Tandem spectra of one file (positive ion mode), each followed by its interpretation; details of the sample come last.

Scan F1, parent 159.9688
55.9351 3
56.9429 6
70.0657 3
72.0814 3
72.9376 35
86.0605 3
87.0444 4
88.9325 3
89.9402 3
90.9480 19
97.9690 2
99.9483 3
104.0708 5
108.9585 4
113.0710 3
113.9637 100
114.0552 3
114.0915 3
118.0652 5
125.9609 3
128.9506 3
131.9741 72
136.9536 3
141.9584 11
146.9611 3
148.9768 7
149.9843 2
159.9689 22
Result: Reads as inorganic or metal-containing ion. Elutes at 3.0 min.

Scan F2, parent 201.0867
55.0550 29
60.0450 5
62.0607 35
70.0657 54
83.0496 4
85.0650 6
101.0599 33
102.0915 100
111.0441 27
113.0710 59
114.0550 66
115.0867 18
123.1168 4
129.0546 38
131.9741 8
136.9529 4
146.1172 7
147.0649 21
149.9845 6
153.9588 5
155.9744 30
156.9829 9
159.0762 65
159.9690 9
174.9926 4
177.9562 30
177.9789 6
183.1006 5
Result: Tentative composition C8H13N2O4+. Elutes at 3.1 min.
Annotated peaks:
55.0550: C4H7+
60.0450: C2H6NO+
62.0607: C2H8NO+
70.0657: C4H8N+
83.0496: C5H7O+
85.0650: C5H9O+
101.0599: C5H9O2+
102.0915: C5H12NO+ (C3HNO3 lost)
111.0441: C6H7O2+ (C2H6N2O2 lost)
113.0710: C5H9N2O+ (C3H4O3 lost)
114.0550: C5H8NO2+ (C3H5NO2 lost)
115.0867: C5H11N2O+ (C3H2O3 lost)
129.0546: C6H9O3+ (C2H4N2O lost)
147.0649: C6H11O4+ (C2H2N2 lost)
159.0762: C6H11N2O3+ (C2H2O lost)

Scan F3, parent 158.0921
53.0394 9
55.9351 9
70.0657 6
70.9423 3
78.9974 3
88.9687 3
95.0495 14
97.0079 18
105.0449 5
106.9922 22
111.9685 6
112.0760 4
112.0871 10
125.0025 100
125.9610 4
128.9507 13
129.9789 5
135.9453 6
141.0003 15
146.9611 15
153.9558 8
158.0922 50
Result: Tentative composition C6H12N3O2+. The call may need more than this one scan. Much of the strong signal is not assigned to this ion. Elutes at 3.1 min.

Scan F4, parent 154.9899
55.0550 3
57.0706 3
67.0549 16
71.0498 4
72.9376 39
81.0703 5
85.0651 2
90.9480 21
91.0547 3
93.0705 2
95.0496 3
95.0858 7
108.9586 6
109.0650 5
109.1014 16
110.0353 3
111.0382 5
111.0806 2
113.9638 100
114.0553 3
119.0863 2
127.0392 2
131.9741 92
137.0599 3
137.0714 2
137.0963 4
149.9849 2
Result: Reads as inorganic or metal-containing ion. Elutes at 3.1 min.

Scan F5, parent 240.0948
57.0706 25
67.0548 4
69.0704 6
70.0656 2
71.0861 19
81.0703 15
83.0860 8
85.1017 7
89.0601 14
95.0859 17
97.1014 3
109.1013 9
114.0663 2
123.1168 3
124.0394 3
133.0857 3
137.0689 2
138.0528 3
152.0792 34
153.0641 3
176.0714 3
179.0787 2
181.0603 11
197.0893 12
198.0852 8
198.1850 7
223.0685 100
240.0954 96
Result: [M+Na]+ of C8H15N3O4, probably Acetylcitrulline, CC(=O)NC(CCCNC(N)=O)C(=O)O. Likely class: Carboxylic acids and derivatives. Another ion of the same compound would help confirm this. Elutes at 3.1 min.
Annotated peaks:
57.0706: C4H9+
69.0704: C5H9+
71.0861: C5H11+
81.0703: C6H9+
83.0860: C6H11+
85.1017: C6H13+
89.0601: C4H9O2+
95.0859: C7H11+
152.0792: C5H11N3NaO+ (C3H4O3 lost)
181.0603: C8H9N2O3+ (H6NNaO lost)
197.0893: C7H14N2NaO3+ (HNCO lost)
198.0852: C6H13N3NaO3+ (C2H2O lost)
223.0685: C8H12N2NaO4+ (NH3 lost)
240.0954: precursor

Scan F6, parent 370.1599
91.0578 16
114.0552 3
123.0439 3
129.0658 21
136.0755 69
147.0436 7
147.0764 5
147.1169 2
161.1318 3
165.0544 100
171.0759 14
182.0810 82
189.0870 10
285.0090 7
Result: C16H24N3O7+; most likely C16H23N3O7 as [M+H]+. No structure assigned. Elutes at 3.1 min.
Chance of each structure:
6% Thr-Ser-Tyr, CC(O)C(N)C(=O)NC(CO)C(=O)NC(Cc1ccc(O)cc1)C(=O)O as [M+H]+
6% Ser-Thr-Tyr, CC(O)C(NC(=O)C(N)CO)C(=O)NC(Cc1ccc(O)cc1)C(=O)O as [M+H]+
3% CC(=O)NC(CCC(=O)NC(Cc1ccc(O)cc1)C(=O)O)C(=O)O as [M+NH4]+ (in silico)
85% not listed
Annotated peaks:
129.0658: C5H9N2O2+
136.0755: C8H10NO+
147.0436: C9H7O2+
147.0764: C5H11N2O3+
165.0544: C9H9O3+
171.0759: C7H11N2O3+
182.0810: C9H12NO3+
189.0870: C7H13N2O4+

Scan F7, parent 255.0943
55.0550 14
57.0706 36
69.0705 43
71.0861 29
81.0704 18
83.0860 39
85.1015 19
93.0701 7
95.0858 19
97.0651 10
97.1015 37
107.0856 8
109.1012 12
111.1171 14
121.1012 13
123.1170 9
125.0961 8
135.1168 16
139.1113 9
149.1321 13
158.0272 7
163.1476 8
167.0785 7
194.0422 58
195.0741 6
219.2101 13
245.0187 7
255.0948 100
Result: C9H16N2NaO5+; most likely C9H16N2O5 as [M+Na]+. No structure assigned. Likely class: Carboxylic acids and derivatives. Another ion of the same compound would help confirm this. Elutes at 3.1 min.
Annotated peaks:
55.0550: C4H7+
57.0706: C4H9+
69.0705: C5H9+
71.0861: C5H11+
81.0704: C6H9+
83.0860: C6H11+
85.1015: C6H13+
93.0701: C7H9+
95.0858: C7H11+
97.0651: C6H9O+
97.1015: C7H13+
107.0856: C8H11+
109.1012: C8H13+
111.1171: C8H15+
121.1012: C9H13+
123.1170: C9H15+
125.0961: C8H13O+
139.1113: C9H15O+
167.0785: C6H12N2NaO2+ (C3H4O3 lost)
194.0422: C7H9NNaO4+ (C2H7NO lost)
195.0741: C7H12N2NaO3+ (C2H4O2 lost)
255.0948: precursor

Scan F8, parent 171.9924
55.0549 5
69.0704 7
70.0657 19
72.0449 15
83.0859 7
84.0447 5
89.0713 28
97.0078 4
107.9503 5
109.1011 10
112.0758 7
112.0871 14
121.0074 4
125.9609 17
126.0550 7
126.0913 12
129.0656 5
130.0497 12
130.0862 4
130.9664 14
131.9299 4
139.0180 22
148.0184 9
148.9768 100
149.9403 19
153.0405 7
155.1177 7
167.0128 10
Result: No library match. No confident formula. Elutes at 3.1 min.

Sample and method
Sample origin: Mus musculus
This injection: treatment: high-fat diet
Title: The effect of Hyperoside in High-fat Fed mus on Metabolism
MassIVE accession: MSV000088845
